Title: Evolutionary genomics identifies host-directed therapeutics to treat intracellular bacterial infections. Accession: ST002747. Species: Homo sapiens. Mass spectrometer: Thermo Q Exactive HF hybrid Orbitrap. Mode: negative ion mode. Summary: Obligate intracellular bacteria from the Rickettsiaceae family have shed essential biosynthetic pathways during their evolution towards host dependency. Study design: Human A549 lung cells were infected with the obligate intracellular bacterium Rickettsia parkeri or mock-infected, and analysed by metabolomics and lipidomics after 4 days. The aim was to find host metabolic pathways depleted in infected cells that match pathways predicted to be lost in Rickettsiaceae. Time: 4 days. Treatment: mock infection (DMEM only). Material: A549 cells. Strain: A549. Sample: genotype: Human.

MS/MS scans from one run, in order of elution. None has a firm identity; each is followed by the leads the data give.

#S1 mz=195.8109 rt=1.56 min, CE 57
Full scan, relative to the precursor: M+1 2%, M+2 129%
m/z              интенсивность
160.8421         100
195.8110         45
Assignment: Likely inorganic or metal-containing ion. This scan alone may not settle the call.

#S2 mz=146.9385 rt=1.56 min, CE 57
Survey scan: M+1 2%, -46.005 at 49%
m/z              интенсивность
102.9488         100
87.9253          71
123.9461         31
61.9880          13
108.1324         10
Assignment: Likely inorganic or metal-containing ion.

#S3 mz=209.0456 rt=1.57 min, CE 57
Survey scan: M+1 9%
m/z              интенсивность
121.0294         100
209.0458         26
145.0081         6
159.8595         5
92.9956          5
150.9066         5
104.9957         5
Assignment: Likely formula C10H10O5 ([M-H]-, ion C10H9O5-). This scan alone may not settle the call.
Assigned peaks: m/z 121.0294 C7H5O2- (loss of C3H4O3); m/z 209.0458 C10H9O5- (precursor)

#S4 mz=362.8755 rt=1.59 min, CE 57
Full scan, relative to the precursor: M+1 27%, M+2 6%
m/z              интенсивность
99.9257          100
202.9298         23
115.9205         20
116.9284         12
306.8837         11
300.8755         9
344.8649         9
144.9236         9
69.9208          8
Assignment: Likely inorganic or metal-containing ion.

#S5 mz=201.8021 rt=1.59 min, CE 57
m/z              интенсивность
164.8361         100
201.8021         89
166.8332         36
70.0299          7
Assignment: Likely inorganic or metal-containing ion. This scan alone may not settle the call.

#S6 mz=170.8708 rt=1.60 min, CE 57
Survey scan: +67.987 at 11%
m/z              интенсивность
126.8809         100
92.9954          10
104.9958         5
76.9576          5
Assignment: Likely inorganic or metal-containing ion.

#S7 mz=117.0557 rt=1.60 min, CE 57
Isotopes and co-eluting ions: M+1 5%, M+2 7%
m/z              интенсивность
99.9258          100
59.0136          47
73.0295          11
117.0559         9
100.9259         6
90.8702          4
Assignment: Ion formula probably C5H9O3-. This scan alone may not settle the call.

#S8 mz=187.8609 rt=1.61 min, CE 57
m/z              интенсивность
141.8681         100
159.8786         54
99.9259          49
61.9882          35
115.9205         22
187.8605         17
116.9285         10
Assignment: Likely inorganic or metal-containing ion.

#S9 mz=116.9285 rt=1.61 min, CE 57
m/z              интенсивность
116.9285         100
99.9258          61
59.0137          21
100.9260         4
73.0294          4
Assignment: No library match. No confident formula. The spectrum may be mixed.

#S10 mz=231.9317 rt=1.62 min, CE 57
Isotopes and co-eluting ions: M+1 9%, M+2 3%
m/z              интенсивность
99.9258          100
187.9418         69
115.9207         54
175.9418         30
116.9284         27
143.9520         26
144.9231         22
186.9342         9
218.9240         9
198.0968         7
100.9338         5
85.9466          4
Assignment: Likely inorganic or metal-containing ion.

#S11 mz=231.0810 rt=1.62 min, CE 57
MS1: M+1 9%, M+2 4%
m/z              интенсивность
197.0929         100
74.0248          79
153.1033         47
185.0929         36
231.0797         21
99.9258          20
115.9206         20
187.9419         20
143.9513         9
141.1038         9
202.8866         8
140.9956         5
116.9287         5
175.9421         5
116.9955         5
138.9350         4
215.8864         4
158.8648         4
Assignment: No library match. Ranked ion formulas (unconfirmed): C9H15N2O3S- (46% of fragment height). Top candidate: [M-H]- of C9H16N2O3S. Under C9H15N2O3S-: main product ions: 197.0929 C9H13N2O3-, 185.0929 C8H13N2O3-, 153.1033 C8H13N2O-, 141.1038 C7H13N2O-, 74.0248 C2H4NO2-. Neutral losses: H2S to 197.0929.

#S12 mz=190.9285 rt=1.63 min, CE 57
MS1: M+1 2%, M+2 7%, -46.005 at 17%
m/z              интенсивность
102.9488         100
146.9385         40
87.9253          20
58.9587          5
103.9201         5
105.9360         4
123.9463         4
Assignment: Likely inorganic or metal-containing ion.

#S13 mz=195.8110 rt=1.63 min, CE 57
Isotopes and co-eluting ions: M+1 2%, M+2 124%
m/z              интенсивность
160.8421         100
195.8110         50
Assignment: Likely inorganic or metal-containing ion.

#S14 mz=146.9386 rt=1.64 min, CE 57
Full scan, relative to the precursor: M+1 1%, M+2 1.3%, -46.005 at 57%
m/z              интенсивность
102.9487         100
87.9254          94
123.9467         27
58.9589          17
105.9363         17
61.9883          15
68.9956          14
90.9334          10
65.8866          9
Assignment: Likely inorganic or metal-containing ion.

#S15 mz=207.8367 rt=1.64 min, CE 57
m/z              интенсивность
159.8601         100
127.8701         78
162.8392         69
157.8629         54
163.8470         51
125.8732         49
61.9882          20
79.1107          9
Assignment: Likely inorganic or metal-containing ion.

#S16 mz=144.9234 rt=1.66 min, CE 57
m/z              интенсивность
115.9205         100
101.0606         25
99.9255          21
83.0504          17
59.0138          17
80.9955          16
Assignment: Likely inorganic or metal-containing ion. This scan alone may not settle the call. The spectrum may be mixed.

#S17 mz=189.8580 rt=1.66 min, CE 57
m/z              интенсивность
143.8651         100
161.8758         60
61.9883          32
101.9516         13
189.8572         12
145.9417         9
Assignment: Likely inorganic or metal-containing ion. This scan alone may not settle the call.

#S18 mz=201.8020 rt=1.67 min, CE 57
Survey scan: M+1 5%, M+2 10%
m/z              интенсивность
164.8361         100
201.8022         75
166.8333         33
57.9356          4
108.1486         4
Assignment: Likely inorganic or metal-containing ion.

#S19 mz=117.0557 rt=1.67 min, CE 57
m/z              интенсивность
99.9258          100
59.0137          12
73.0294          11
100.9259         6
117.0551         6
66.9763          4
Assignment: Ion formula probably C5H9O3-. This scan alone may not settle the call. The spectrum may be mixed.

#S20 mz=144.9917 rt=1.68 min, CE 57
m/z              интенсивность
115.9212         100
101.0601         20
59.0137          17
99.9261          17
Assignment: Likely inorganic or metal-containing ion. The spectrum may be mixed.

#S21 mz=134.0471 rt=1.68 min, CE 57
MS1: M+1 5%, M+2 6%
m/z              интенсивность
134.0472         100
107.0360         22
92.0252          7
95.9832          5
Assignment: [M-H]- of C5H5N5; best candidate, uncertain: Adenine, Nc1nc[nH]c2ncnc1-2.
Assigned peaks: m/z 92.0252 C4H2N3- (loss of CH2N2); m/z 107.0360 C4H3N4- (loss of HCN); m/z 134.0472 C5H4N5- (precursor)
Chance of each structure for C5H5N5 [M-H]-: Adenine, Nc1nc[nH]c2ncnc1-2: 0.58; 1H-Pyrazolo[3,4-d]pyrimidin-4-amine, Nc1ncnc2[nH]ncc12: 0.14; none of these: 0.28

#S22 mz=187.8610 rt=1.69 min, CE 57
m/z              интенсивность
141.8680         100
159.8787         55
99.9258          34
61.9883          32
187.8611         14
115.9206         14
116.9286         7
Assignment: Likely inorganic or metal-containing ion.

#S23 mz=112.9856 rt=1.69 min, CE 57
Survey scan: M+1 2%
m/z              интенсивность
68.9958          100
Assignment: Likely formula C2HF3O2 ([M-H]-, ion C2F3O2-). Likely class: Carboxylic acids and derivatives. This scan alone may not settle the call.
Assigned peaks: m/z 68.9958 CF3- (loss of CO2)
Chance of each structure for C2HF3O2 [M-H]-: Trifluoroacetic acid, O=C(O)C(F)(F)F: 0.43; 2,2-difluoro-2-hydroxyacetyl fluoride, O=C(F)C(O)(F)F: 0.08; 3,3,4-trifluorodioxetane, FC1OOC1(F)F: 0.03; none of these: 0.46

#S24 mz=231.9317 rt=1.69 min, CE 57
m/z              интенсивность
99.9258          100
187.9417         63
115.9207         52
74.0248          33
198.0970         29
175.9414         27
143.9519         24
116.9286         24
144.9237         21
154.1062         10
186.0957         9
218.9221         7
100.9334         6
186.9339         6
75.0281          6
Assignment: Likely inorganic or metal-containing ion.

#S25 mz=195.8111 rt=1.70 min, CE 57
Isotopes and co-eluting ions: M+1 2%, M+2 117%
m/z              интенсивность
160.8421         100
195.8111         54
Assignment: Likely inorganic or metal-containing ion. This scan alone may not settle the call.
